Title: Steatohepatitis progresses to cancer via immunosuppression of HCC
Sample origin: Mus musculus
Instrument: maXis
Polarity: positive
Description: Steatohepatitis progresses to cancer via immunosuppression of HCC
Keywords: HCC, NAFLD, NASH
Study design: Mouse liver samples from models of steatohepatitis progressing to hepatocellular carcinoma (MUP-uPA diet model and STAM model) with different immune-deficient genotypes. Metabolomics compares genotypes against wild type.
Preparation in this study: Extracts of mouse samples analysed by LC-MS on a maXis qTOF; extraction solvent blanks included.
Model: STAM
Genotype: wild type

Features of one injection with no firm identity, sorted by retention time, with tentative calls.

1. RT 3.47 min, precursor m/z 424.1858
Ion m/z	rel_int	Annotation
116.0718	18.1	C5H10NO2+
120.0825	8.2
124.0760	6.9	C7H10NO+
136.0756	6.9	C8H10NO+
138.0910	4.0	C8H12NO+
180.0991	18.2
182.1121	4.3
211.1422	3.7	C9H20N2NaO2+
218.0864	4.9
219.1177	5.0	C17H15+
266.0944	9.3
281.1258	5.8	C15H18N2NaO2+
303.1720	18.1
304.1735	5.4
312.0969	4.7	C14H15N3NaO4+
327.1308	27.4	C16H20N2NaO4+ (loss of C5H7NO)
353.2499	4.0
371.2540	3.9
404.2815	4.5
422.2014	6.8
422.2909	13.5
424.1838	100.0	C21H27N3NaO5+ (precursor)
What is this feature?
Likely formula C21H27N3O5 ([M+Na]+, ion C21H27N3NaO5+). Likely class: Polypeptides. This ion alone may not settle the call. Estimated probability 0.89.

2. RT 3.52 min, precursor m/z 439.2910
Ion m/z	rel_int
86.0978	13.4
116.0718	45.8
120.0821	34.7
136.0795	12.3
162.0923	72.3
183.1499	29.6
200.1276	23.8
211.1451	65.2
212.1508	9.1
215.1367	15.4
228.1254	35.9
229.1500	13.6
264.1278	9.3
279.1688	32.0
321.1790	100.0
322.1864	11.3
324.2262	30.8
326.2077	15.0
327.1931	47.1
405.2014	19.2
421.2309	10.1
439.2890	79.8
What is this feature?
Low-mass fragments fit 116.0718 C5H10NO2+.

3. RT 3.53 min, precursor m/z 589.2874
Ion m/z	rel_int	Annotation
110.0733	20.0
116.0714	19.5	C5H10NO2+
119.0494	15.3	C8H7O+
120.0831	23.3
183.1526	16.6
185.0910	17.6
187.1437	14.7	C9H19N2O2+
211.1432	14.7
215.1402	21.8	C10H19N2O3+
218.1185	36.6	C13H16NO2+
227.1053	28.2	C13H13N3O+•
229.1549	28.2	C11H21N2O3+
245.1071	20.2	C17H13N2+
246.1138	100.0	C14H16NO3+
247.1152	34.4
345.1791	17.9	C14H25N4O6+
474.2264	54.6	C24H32N3O7+
586.2970	21.4
586.3647	14.7
586.6252	16.8
587.2962	17.6
587.3380	28.6
Which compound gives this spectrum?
Likely formula C29H40N4O9 ([M+H]+, ion C29H41N4O9+). A better scan would help confirm this. Estimated probability 0.86.

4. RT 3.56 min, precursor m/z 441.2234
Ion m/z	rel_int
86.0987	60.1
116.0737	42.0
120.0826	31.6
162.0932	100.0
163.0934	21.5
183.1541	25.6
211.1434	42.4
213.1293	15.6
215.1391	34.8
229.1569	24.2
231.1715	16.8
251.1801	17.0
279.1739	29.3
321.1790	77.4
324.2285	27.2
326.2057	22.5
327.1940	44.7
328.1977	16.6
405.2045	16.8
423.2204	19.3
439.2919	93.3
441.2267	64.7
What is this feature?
Neutral losses: 2 H2O to 405.2045.

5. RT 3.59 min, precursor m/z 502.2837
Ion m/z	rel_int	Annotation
86.0999	14.6
116.0725	13.1
120.0816	9.3	C8H10N+
126.0228	23.7	C2H8NO3S+
131.0827	8.7
147.1167	9.2	C11H15+
173.1302	8.9
187.1471	8.4
197.1289	10.0
213.1646	9.2	C16H21+
281.2239	11.6
299.2453	9.2
307.1911	10.4	C18H27O4+
323.2387	12.7	C23H31O+
324.2353	10.6	C19H34NOS+
341.2433	10.0
448.2515	23.1	C25H38NO4S+ (loss of 3 H2O)
466.2625	100.0	C25H40NO5S+ (loss of 2 H2O)
467.2617	19.0
468.2568	8.6
484.2719	20.5	C25H42NO6S+ (loss of H2O)
500.3460	8.9
Annotation?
The ion is C25H44NO7S+. A better scan would help confirm this. Estimated probability 0.93.
Candidates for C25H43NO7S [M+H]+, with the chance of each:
- 11% CC(CC(=O)NCCS(=O)(=O)O)C1CCC2C3C(O)CC4CC(O)CCC4(C)C3CC(O)C12C
- 4% CC12CCC(O)CC1CC(O)C1C2CC(O)C2(C)C(CCCC(=O)NCCS(=O)(=O)O)CCC12
- 85% something else

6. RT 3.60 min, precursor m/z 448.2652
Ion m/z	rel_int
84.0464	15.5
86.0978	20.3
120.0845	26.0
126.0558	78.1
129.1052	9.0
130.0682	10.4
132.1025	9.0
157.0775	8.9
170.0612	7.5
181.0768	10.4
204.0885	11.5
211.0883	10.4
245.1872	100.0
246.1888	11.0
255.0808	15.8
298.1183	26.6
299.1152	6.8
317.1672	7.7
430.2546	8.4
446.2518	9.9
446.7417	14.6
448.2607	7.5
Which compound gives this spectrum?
Neutral losses: C8H13NO5 to 245.1872. Low-mass fragments fit 132.1025 C6H14NO2+, 126.0558 C6H8NO2+.

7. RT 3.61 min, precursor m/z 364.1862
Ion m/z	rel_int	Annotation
86.0978	9.3
110.0730	13.5
111.0638	9.3
116.0722	9.1
120.0813	11.0	C8H10N+
123.1160	10.0
125.0736	10.0
153.1398	11.8	C9H17N2+
165.1055	8.7
179.1216	13.8
183.0748	9.9
194.1414	11.0	C11H18N2O+•
207.1117	15.3
211.1483	12.1	C16H19+
221.1289	17.4	C12H17N2O2+
239.1437	16.8	C17H19O+
246.1148	13.1	C17H14N2+•
267.1360	14.3	C13H19N2O4+ (loss of C5H7NO)
292.2043	13.7	C16H26N3O2+ (loss of C2O3)
336.1922	100.0	C17H26N3O4+ (loss of CO)
337.1957	28.6
364.1866	93.2	C18H26N3O5+ (precursor)
What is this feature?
The ion is C18H26N3O5+. A better scan would help confirm this. Estimated probability 0.90.

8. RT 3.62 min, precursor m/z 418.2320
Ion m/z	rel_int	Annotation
86.0976	11.3	C5H12N+
116.0701	13.6	C5H10NO2+
130.0675	5.5
132.1036	6.7
159.0901	7.0	C8H12N2Na+
180.1030	10.5	C10H14NO2+
213.1673	5.7
224.1249	6.0	C7H18N3O5+
227.1206	24.6
228.1248	6.2
256.1283	5.6	C9H19N3NaO4+
283.1105	7.0
286.1537	8.3	C14H21N3NaO2+
287.1692	5.6
294.1635	6.1
300.1715	8.1	C17H22N3O2+
321.1800	23.4	C15H26N2NaO4+ (loss of C5H7NO)
398.1698	13.0
400.2155	6.0
416.2150	10.2
416.2466	7.5
418.2341	100.0	C20H33N3NaO5+ (precursor)
Annotation?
Likely formula C20H33N3O5 ([M+Na]+, ion C20H33N3NaO5+). Likely class: Polypeptides. This ion alone may not settle the call. Estimated probability 0.85.
